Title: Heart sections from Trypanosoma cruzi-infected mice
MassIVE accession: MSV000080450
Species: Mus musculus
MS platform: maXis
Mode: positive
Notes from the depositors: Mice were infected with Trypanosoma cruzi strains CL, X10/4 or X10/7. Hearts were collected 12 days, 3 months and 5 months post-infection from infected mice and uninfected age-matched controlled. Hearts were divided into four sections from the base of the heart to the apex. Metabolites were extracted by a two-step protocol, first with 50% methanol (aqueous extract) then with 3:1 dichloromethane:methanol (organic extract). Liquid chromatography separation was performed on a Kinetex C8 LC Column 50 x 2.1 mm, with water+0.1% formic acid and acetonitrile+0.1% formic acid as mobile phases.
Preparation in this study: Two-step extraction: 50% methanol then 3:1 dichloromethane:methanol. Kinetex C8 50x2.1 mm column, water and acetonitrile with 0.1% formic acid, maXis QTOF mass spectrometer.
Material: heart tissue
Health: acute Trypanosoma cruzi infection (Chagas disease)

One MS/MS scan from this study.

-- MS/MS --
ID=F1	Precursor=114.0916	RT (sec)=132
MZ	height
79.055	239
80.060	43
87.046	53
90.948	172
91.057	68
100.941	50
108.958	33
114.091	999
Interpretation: Ion formula C6H12NO+; adduct and structure open. This scan alone may not settle the call.
